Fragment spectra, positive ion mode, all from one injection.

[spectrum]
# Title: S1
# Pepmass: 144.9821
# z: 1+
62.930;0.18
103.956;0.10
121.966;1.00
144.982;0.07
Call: Reads as inorganic or metal-containing ion. RT = 11.7 min

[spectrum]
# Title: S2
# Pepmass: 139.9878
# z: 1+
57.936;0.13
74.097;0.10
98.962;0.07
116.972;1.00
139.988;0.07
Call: Reads as inorganic or metal-containing ion. A better scan would help confirm this. RT = 9.0 min

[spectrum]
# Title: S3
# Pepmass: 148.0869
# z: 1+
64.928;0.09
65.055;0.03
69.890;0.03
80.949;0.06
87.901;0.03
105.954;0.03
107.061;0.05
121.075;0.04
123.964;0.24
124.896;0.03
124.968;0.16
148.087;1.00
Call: Ion formula probably C8H10N3+. RT = 9.2 min

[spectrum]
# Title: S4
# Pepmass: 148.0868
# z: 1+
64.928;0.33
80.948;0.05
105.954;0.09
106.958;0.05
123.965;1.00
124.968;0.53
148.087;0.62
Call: Ion formula probably C8H10N3+. Much of the strong signal is not assigned to this ion. RT = 11.8 min

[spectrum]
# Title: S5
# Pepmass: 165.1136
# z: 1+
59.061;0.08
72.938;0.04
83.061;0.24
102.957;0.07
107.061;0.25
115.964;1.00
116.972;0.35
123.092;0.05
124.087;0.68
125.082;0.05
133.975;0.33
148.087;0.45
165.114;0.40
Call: Ion formula probably C8H13N4+. RT = 8.6 min

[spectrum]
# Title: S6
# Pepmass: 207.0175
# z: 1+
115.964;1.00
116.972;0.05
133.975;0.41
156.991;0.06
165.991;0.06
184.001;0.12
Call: Reads as inorganic or metal-containing ion. A better scan would help confirm this. RT = 9.6 min

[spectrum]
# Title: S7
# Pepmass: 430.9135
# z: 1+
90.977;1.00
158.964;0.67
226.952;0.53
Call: Probably not a sample metabolite as such: salt cluster ion, C6H6O12Na7+. RT = 11.8 min

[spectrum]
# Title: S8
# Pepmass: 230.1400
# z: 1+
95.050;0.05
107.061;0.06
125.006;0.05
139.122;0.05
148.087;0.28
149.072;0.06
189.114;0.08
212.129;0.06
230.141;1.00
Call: C12H16N5+; most likely C12H15N5 as [M+H]+. No structure assigned. Class: Diazines. A better scan would help confirm this. RT = 11.8 min.
Fragment ions: 107.061 = C6H7N2+; 148.087 = C8H10N3+ (C4H6N2 lost); 189.114 = C10H13N4+ (C2H3N lost); 230.141 = precursor
Ranked candidates for C12H15N5 [M+H]+: Cc1cc(Nc2cc(C)nc(C)n2)nc(C)n1 17%; Cc1cc(Nc2nc(C)cc(C)n2)nc(C)n1 (in silico) 5%; Cc1cc(C)nc(Nc2nc(C)cc(C)n2)n1 4%; Cc1cc(C)nc(Cc2nc(C)nc(C)n2)n1 3%; not listed 71%

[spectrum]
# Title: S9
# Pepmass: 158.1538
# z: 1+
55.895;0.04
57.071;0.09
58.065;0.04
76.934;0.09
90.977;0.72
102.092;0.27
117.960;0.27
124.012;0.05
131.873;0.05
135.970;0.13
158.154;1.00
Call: C9H20NO+; most likely C9H19NO as [M+H]+. No structure assigned. RT = 9.0 min

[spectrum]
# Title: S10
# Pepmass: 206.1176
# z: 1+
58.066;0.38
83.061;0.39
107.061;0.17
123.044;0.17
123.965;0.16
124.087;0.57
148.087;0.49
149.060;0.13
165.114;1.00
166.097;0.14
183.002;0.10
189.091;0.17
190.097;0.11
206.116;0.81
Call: Mass differences fit NH3 to 189.091. Small ions: 166.097 C8H12N3O+, 165.114 C8H13N4+, 148.087 C8H10N3+, 123.044 C7H7O2+, 83.061 C4H7N2+. No formula scored well. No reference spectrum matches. RT = 11.8 min

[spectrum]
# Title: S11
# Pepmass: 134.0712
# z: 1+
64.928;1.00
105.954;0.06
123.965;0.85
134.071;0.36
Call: The ion is C7H8N3+. Much of the strong signal is not assigned to this ion. RT = 11.8 min

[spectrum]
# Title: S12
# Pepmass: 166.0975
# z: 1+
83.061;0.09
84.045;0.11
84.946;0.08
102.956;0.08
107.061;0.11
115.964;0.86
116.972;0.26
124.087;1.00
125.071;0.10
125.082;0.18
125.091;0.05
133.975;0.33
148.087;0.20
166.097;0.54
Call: The ion is C8H12N3O+. A better scan would help confirm this. RT = 9.0 min

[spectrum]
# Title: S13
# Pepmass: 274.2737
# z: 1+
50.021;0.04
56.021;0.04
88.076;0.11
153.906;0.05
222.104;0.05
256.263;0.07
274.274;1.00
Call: Ion formula probably C16H36NO2+. RT = 9.0 min.
Fragment ions: 88.076 = C4H10NO+; 256.263 = C16H34NO+ (H2O lost); 274.274 = precursor
Ranked candidates: Palmitic acid, CCCCCCCCCCCCCCCC(=O)O as [M+NH4]+ 30%; Lauryldiethanolamine, CCCCCCCCCCCCN(CCO)CCO as [M+H]+ 11%; not listed 59%

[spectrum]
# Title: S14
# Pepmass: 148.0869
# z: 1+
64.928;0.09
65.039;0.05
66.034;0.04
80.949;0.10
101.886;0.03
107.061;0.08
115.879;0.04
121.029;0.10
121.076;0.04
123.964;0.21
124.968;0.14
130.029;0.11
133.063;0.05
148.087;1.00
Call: Ion formula probably C8H10N3+. RT = 8.6 min

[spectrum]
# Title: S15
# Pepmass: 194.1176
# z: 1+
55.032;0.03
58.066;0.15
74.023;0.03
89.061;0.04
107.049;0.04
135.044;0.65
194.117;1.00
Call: [M]+ of C11H16NO2; best candidate, uncertain: (4-carboxyphenyl)methyl-trimethylazanium, C[N+](C)(C)Cc1ccc(C(=O)O)cc1. RT = 8.9 min.
Fragment ions: 58.066 = C3H8N+; 74.023 = C2H4NO2+; 107.049 = C7H7O+ (C4H9NO lost); 135.044 = C8H7O2+ (C3H9N lost); 194.117 = precursor
Ranked candidates for C11H16NO2 [M]+: (4-carboxyphenyl)methyl-trimethylazanium, C[N+](C)(C)Cc1ccc(C(=O)O)cc1 57%; (3-carboxyphenyl)methyl-trimethylazanium, C[N+](C)(C)Cc1cccc(C(=O)O)c1 6%; not listed 37%

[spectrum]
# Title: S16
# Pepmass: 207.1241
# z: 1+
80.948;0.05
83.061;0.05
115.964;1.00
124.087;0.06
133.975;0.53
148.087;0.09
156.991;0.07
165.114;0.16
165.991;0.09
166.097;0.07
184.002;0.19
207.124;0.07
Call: The ion is C10H15N4O+. This ion alone may not settle the call. Much of the strong signal is not assigned to this ion. RT = 8.9 min

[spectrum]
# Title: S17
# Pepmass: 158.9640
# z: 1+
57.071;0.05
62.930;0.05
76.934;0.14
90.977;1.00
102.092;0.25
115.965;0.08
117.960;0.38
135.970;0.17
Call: Reads as inorganic or metal-containing ion. RT = 8.9 min

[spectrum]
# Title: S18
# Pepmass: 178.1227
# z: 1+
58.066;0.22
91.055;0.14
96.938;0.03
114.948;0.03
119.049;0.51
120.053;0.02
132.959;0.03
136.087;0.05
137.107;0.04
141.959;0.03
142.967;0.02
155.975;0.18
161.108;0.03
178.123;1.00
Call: C11H16NO+; most likely C11H16NO as [M]+. No structure assigned. RT = 11.8 min.
Fragment ions: 58.066 = C3H8N+; 91.055 = C7H7+ (C4H9NO lost); 119.049 = C8H7O+ (C3H9N lost); 178.123 = precursor
Ranked candidates for C11H16NO [M]+: trimethyl(phenacyl)azanium, C[N+](C)(C)CC(=O)c1ccccc1 15%; (2-formylphenyl)methyl-trimethylazanium, C[N+](C)(C)Cc1ccccc1C=O 13%; (4-formylphenyl)methyl-trimethylazanium, C[N+](C)(C)Cc1ccc(C=O)cc1 4%; not listed 68%

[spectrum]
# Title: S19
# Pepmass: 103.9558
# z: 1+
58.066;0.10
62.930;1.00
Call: Reads as inorganic or metal-containing ion. A better scan would help confirm this. RT = 9.0 min

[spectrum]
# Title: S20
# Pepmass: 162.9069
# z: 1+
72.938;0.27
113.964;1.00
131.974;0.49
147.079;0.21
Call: Reads as inorganic or metal-containing ion. RT = 8.9 min

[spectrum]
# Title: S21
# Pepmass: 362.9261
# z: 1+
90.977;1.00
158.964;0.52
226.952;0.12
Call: Probably not a sample metabolite as such: salt cluster ion, C5H5O10Na6+. RT = 11.8 min

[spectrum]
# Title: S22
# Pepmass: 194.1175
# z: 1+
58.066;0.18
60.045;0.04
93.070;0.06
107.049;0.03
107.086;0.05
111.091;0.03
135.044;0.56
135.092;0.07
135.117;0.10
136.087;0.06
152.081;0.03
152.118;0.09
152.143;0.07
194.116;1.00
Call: Mass differences fit C3H9N to 135.044. Small ions: 152.118 C8H14N3+, 136.087 C7H10N3+, 135.117 C10H15+, 135.092 C8H11N2+, 107.086 C8H11+, 107.049 C7H7O+, 93.070 C7H9+, 60.045 C2H6NO+. No formula scored well. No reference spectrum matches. RT = 11.8 min

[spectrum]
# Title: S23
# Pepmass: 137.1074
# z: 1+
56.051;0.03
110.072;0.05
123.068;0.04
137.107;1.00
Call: C8H13N2+; most likely C8H12N2 as [M+H]+. No structure assigned. RT = 11.7 min

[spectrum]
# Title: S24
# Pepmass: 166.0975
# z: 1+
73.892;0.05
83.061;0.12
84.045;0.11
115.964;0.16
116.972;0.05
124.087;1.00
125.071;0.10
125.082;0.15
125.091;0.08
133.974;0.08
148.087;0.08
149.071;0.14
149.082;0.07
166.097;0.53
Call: C8H12N3O+; most likely C8H11N3O as [M+H]+. No structure assigned. RT = 11.7 min.
Fragment ions: 83.061 = C4H7N2+ (C4H5NO lost); 84.045 = C4H6NO+ (C4H6N2 lost); 124.087 = C6H10N3+ (C2H2O lost); 125.071 = C6H9N2O+ (C2H3N lost); 148.087 = C8H10N3+ (H2O lost); 149.071 = C8H9N2O+ (NH3 lost); 166.097 = precursor
Ranked candidates for C8H11N3O [M+H]+: N-(2,5-dimethylpyrimidin-4-yl)acetamide, CC(=O)Nc1nc(C)ncc1C (in silico) 9%; CC(=O)Nc1cnc(C)nc1C (in silico) 4%; CC(=O)Nc1nc(C)cnc1C (in silico) 4%; not listed 83%

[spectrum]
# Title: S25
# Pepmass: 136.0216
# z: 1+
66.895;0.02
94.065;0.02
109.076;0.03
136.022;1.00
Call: Ion formula probably C7H6NS+. RT = 9.4 min

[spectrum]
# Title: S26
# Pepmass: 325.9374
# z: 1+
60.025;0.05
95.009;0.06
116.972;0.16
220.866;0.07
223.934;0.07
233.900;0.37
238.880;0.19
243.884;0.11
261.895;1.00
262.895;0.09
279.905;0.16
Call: Reads as inorganic or metal-containing ion. RT = 9.7 min

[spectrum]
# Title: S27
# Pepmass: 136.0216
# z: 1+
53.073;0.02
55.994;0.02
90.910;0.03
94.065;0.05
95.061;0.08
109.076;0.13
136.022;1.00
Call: No formula scored well. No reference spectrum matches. RT = 8.9 min

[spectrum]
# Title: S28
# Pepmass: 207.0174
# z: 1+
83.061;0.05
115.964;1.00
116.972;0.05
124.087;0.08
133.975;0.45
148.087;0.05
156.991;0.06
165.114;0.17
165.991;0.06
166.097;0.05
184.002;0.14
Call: Small ions: 83.061 C4H7N2+. No formula scored well. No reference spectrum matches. RT = 9.0 min

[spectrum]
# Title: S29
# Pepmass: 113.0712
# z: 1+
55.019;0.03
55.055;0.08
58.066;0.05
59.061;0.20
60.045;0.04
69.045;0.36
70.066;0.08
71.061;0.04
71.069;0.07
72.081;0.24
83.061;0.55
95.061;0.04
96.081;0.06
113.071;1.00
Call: C5H9N2O+; most likely C5H8N2O as [M+H]+. No structure assigned. RT = 11.8 min.
Fragment ions: 55.019 = C3H3O+ (C2H6N2 lost); 55.055 = C4H7+ (CH2N2O lost); 58.066 = C3H8N+ (C2HNO lost); 59.061 = C2H7N2+ (C3H2O lost); 60.045 = C2H6NO+ (C3H3N lost); 69.045 = C3H5N2+ (C2H4O lost); 70.066 = C4H8N+ (HNCO lost); 71.061 = C3H7N2+ (C2H2O lost); 83.061 = C4H7N2+ (CH2O lost); 95.061 = C5H7N2+ (H2O lost); 113.071 = precursor
Ranked candidates for C5H8N2O [M+H]+: OCCn1ccnc1 17%; not listed 83%

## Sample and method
Species: Rattus norvegicus
Mass spectrometer: Q Exactive
Material: blood plasma
Treatment: prebiotic diet (GOS and polydextrose)
Time: time point 4
Extract: methanol-water methanol-water (4:1)
Latitude and longitude as deposited: 42.06 N, 87.67 W
Sleep: sleep deprivation
Method: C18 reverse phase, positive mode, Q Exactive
Strain: Sprague Dawley
Title: ONR Primary - Stool and Plasma
